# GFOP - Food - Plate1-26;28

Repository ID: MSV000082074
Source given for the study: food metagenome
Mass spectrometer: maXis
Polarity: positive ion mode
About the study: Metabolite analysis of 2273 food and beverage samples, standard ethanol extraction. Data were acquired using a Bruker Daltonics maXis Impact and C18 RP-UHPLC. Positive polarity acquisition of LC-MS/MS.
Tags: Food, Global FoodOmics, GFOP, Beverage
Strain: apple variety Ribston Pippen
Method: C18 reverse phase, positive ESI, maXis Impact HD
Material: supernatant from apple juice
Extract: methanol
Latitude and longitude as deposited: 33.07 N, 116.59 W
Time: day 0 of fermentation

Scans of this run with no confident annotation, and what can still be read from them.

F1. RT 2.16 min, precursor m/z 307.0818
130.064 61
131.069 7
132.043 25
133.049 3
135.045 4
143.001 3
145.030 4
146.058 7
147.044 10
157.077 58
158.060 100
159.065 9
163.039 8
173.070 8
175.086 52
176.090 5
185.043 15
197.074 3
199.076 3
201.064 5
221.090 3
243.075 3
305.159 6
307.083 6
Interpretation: Ion formula probably C15H15O7+. A better scan would help confirm this. Much of the strong signal is not assigned to this ion.

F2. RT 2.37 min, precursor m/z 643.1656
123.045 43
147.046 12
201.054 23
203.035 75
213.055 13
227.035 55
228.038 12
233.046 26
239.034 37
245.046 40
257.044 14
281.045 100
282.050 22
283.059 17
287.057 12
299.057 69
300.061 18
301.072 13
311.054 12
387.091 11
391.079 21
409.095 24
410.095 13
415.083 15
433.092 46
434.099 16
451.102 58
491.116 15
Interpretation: Formula candidates: C29H32NaO15+ (100% of fragment height). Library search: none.

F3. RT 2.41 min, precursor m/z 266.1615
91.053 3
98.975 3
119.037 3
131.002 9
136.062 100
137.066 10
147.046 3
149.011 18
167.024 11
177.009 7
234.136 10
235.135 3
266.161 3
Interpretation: Mass differences fit CH4O to 234.136. Formula candidates: C11H24NO6+ (39% of fragment height). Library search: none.

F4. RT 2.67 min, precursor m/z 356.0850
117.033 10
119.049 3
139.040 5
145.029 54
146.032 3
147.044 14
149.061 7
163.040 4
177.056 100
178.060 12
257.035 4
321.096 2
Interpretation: No confident formula. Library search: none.

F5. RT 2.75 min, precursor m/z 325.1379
99.043 4 C5H7O2+
134.046 5 C4H8NO4+ loss of C11H13NO2
135.043 3
143.002 3
145.051 4
145.073 4
147.046 7
147.095 8
162.080 4
163.083 3
164.986 3
165.024 5
173.071 11 C10H9N2O+ loss of C5H12O5
175.089 13
177.010 3
182.050 19
191.082 100 C10H11N2O2+ loss of C5H10O4
192.086 5
202.106 3
208.031 15
233.097 5
291.045 4
307.131 4 C15H19N2O5+ loss of H2O
309.046 3
Interpretation: Tentatively Quinoxalinedione + 2Methyl +, Cc1cc2[nH]c(=O)c(=O)n(CC(O)C(O)C(O)CO)c2cc1C (C15H20N2O6, [M+H]+). A better scan would help confirm this. Confidence 0.67.
Possible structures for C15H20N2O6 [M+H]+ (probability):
  Quinoxalinedione + 2Methyl +, Cc1cc2[nH]c(=O)c(=O)n(CC(O)C(O)C(O)CO)c2cc1C 0.67
  Cc1cc2[nH]c(=O)c(=O)[nH]c2c(CC(O)C(O)C(O)CO)c1C 0.04
  other 0.29

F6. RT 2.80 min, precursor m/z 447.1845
161.062 5
196.074 5
200.046 12
203.053 12 C6H12NaO6+
223.131 5 C11H20NaO3+
254.096 6
267.121 4 C12H20NaO5+ loss of C6H12O6
279.044 9
285.131 34 C12H22NaO6+ loss of C6H10O5
373.143 4
385.185 4 C17H30NaO8+ loss of CH2O3
447.185 100 C18H32NaO11+ precursor
Interpretation: Likely formula C18H32O11 ([M+Na]+, ion C18H32NaO11+). Confidence 0.88.

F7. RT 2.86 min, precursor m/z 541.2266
95.087 1 C7H11+
113.061 1 C6H9O2+
133.063 1 C7H10NaO+
137.061 1 C8H9O2+
147.045 1 C9H7O2+
147.118 1 C11H15+
150.069 1
158.999 1
162.070 3
163.040 3 C9H7O3+
177.061 1
191.145 1 C13H19O+
194.047 1
207.020 1
207.142 2
248.089 1
279.104 1
291.038 1
309.051 1
323.097 1
329.159 1
333.078 1 C11H18NaO10+
335.095 3
341.102 2
395.135 1 C17H24NaO9+ loss of C7H14O3
409.185 1 C19H30NaO8+ loss of C5H8O4
538.221 1
541.227 100 C24H38NaO12+ precursor
Interpretation: Likely formula C24H38O12 ([M+Na]+, ion C24H38NaO12+). A better scan would help confirm this. Confidence 0.72.
Possible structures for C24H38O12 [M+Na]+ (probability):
  CC(=O)C=CC12OC1(C)CC(OC1OC(COC3OCC(O)(CO)C3O)C(O)C(O)C1O)CC2(C)C 0.15
  other 0.85

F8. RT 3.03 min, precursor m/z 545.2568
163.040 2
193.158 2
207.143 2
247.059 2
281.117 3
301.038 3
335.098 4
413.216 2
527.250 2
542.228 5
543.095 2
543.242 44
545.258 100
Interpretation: Ion formula probably C24H42NaO12+.

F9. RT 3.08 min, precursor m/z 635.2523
85.027 2
159.097 2
203.054 5
211.132 1
245.094 3
255.099 2
271.115 2 C11H20NaO6+
275.051 4
281.111 2
291.097 3
301.076 2 C9H17O11+
311.147 6 C14H24NaO6+
323.075 1
345.015 2
411.202 15
412.203 5
427.175 2
455.187 2 C20H32NaO10+ loss of C6H12O6
473.096 2
473.138 3
473.201 37 C20H34NaO11+ loss of C6H10O5
474.203 7
509.186 2
635.253 100 C26H44NaO16+ precursor
Interpretation: Likely formula C26H44O16 ([M+Na]+, ion C26H44NaO16+). A better scan would help confirm this. Confidence 0.88.
Possible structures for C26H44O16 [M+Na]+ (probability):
  CC(CC=CCC(C)C(CC(=O)O)OC1OC(CO)C(O)C(O)C1O)C(CC(=O)O)OC1OC(CO)C(O)C(O)C1O 0.11
  other 0.89

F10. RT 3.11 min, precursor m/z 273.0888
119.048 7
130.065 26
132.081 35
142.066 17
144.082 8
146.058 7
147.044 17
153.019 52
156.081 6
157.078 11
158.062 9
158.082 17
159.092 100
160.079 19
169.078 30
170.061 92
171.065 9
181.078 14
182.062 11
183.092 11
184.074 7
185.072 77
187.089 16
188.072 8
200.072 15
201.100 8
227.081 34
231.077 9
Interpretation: Probably not a sample metabolite as such: calcium adduct ion, CaC10H19NO5+. Confidence 0.53.

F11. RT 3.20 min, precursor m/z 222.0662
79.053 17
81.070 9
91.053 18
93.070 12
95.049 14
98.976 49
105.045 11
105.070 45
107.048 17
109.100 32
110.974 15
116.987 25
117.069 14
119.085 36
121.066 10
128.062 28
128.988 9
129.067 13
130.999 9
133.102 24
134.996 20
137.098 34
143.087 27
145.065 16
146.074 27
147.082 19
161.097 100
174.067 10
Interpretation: Small ions: 143.087 C11H11+, 105.070 C8H9+, 93.070 C7H9+. No confident formula. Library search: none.

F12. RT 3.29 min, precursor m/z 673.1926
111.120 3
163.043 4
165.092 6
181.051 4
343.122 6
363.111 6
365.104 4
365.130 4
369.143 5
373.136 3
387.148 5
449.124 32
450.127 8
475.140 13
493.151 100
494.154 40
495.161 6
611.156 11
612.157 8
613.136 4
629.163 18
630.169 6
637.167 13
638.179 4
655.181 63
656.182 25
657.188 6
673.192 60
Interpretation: Mass differences fit H2O to 655.181, 2 H2O to 637.167. Formula candidates: C31H33N2O15+ (97% of fragment height). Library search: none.

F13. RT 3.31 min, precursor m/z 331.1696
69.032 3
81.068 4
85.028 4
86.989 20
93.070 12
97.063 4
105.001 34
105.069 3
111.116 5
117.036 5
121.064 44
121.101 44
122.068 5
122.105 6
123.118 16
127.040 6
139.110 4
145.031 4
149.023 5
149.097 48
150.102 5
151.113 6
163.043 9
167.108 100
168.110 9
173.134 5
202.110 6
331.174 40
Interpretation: Small ions: 151.113 C10H15O+, 149.097 C10H13O+, 123.118 C9H15+, 121.101 C9H13+, 111.116 C8H15+, 93.070 C7H9+. Formula candidates: C15H27N2O4S+ (90% of fragment height). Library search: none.

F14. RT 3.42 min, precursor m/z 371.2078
103.053 5 C8H7+
107.086 4 C8H11+
121.101 6 C9H13+
122.037 5
127.040 4 C6H7O3+
131.049 18 C9H7O+
133.102 10 C10H13+
135.081 6 C9H11O+
137.060 100 C8H9O2+
137.097 14 C9H13O+
138.063 7
143.049 5 C10H7O+
145.050 6 C6H9O4+
149.133 8 C11H17+
151.040 75 C8H7O3+
151.113 9 C10H15O+
159.046 10
161.060 8 C10H9O2+
163.077 6 C10H11O2+
165.129 29 C11H17O+
175.077 16 C11H11O2+ loss of C8H20O5
177.055 7 C10H9O3+ loss of C9H22O4
191.070 14 C11H11O3+ loss of C8H20O4
191.144 9 C13H19O+ loss of C6H12O6
209.155 30 C13H21O2+ loss of C6H10O5
219.068 5
221.082 7
343.117 5
Interpretation: Likely formula C19H30O7 ([M+H]+, ion C19H31O7+). Confidence 0.89.

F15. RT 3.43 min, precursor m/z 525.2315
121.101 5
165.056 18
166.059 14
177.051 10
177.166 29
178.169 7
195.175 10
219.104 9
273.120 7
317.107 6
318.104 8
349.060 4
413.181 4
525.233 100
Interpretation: Ion formula C24H38NaO11+; adduct and structure open. Another ion of the same compound would help confirm this.

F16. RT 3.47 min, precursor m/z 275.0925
105.043 2
107.049 100 C7H7O+ loss of C8H8O4
108.052 10
151.040 5 C8H7O3+ loss of C7H8O2
169.050 11 C8H9O4+ loss of C7H6O
Interpretation: Tentatively phloretin, O=C(CCc1ccc(O)cc1)c1c(O)cc(O)cc1O (C15H14O5, [M+H]+). Confidence 0.62.
Possible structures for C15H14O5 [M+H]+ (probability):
  phloretin, O=C(CCc1ccc(O)cc1)c1c(O)cc(O)cc1O 0.62
  other 0.38

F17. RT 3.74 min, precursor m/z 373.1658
97.100 3
109.028 2
121.103 3
123.044 18 C7H7O2+
139.038 8 C7H7O3+
147.045 14 C9H7O2+
151.040 100 C8H7O3+
152.043 9
153.057 6
161.060 2
165.055 11 C9H9O3+
167.027 3
181.050 4 C9H9O4+ loss of C12H16O2
193.053 4
203.108 2
207.065 4 C11H11O4+ loss of C10H14O2
216.123 3
221.118 25 C13H17O3+ loss of C8H8O3
222.123 6
285.079 3
303.088 14 C16H15O6+ loss of C5H10
Interpretation: Likely formula C21H24O6 ([M+H]+, ion C21H25O6+). Confidence 0.73.

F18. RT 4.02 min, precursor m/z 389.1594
123.044 100 C7H7O2+
139.040 46 C7H7O3+
143.094 6
147.045 48 C9H7O2+
148.049 10
149.013 6
151.038 50 C8H7O3+
161.058 11
163.039 15 C9H7O3+
165.055 28 C9H9O3+
173.059 8 C11H9O2+
177.057 36
181.051 11 C9H9O4+
189.052 8
193.048 7 C10H9O4+ loss of C11H16O3
193.087 77 C11H13O3+ loss of C10H12O4
194.093 7
205.090 13
207.066 44 C11H11O4+ loss of C10H14O3
219.103 31 C13H15O3+ loss of C8H10O4
237.116 10
291.086 9 C15H15O6+ loss of C6H10O
303.087 28 C16H15O6+ loss of C5H10O
311.090 7 C18H15O5+ loss of C3H10O2
327.125 12 C19H19O5+ loss of C2H6O2
329.101 27 C18H17O6+ loss of C3H8O
345.135 46 C19H21O6+ loss of C2H4O
346.141 10
Interpretation: Likely formula C21H24O7 ([M+H]+, ion C21H25O7+). Confidence 0.73.

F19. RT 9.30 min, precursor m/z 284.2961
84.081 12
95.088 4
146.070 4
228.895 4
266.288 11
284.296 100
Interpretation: Ion formula C18H38NO+; adduct and structure open. A better scan would help confirm this.
